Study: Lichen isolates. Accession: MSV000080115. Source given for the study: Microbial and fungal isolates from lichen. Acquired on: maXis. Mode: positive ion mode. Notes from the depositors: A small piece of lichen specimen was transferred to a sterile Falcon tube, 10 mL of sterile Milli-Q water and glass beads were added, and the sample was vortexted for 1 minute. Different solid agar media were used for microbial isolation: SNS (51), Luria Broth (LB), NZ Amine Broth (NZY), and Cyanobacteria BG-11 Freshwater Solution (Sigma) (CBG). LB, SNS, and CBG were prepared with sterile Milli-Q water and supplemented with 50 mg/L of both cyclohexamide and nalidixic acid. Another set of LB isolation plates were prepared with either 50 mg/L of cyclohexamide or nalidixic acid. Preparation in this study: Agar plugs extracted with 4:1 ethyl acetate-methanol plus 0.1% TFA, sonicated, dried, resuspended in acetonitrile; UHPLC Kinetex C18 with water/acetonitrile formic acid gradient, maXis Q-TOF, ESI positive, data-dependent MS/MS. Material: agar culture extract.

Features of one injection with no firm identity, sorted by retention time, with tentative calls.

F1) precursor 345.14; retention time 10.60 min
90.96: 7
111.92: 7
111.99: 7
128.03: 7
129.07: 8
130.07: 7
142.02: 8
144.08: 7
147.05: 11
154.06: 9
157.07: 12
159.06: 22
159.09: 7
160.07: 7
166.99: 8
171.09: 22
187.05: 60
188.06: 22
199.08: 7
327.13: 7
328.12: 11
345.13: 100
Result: Tentative composition C17H18FN4O3+. (p = 0.53)

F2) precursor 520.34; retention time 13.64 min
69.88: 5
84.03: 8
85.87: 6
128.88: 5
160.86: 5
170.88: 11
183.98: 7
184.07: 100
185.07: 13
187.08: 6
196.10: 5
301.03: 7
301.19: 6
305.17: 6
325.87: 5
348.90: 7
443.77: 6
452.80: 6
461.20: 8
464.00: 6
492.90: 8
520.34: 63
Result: A weak lead: LPC 18:2, C26H50NO7P, [M+H]+. (p = 0.51)

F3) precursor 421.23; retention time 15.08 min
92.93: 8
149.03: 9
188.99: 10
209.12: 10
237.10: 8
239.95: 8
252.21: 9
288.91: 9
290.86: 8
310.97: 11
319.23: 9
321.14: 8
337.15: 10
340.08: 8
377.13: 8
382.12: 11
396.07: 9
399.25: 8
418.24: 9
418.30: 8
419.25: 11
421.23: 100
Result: Tentative composition C18H39NaO7P+. A better scan would help confirm this.

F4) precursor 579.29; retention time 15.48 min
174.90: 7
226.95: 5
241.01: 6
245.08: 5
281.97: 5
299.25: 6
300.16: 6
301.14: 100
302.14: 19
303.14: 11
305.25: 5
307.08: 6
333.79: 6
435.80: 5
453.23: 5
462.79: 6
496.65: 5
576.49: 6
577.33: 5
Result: The ion is C32H44NaO8+.

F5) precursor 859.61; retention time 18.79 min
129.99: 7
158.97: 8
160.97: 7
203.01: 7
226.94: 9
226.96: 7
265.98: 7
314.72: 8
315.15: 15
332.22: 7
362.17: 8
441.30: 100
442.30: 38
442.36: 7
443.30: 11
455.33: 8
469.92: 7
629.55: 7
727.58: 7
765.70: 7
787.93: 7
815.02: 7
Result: The ion is C52H84NaO8+. A better scan would help confirm this. (p = 0.96)

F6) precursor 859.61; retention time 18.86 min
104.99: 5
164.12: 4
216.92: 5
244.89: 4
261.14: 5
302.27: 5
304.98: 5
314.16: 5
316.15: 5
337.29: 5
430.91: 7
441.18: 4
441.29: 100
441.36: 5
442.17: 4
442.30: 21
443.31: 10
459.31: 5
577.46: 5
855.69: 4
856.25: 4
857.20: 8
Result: The ion is C52H84NaO8+. A better scan would help confirm this.

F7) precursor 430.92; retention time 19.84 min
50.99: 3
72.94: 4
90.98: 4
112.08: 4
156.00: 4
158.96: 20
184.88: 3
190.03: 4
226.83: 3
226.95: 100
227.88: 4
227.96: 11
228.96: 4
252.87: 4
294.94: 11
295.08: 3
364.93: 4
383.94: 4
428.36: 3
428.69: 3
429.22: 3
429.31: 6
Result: Likely inorganic or metal-containing ion. (p = 0.80)

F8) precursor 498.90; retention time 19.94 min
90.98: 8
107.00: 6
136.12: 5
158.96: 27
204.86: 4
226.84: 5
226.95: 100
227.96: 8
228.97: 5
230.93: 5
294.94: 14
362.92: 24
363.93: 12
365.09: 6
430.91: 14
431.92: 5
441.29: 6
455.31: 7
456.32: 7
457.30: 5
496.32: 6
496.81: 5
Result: Likely inorganic or metal-containing ion. (p = 0.80)

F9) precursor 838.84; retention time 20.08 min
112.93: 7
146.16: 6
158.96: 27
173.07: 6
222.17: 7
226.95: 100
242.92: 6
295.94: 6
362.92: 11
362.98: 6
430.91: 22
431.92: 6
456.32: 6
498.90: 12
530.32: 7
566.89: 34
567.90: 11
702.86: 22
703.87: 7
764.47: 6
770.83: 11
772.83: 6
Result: Probably not a sample metabolite as such: salt cluster ion, C12H8O20F6Na11+. A better scan would help confirm this. (p = 0.70)
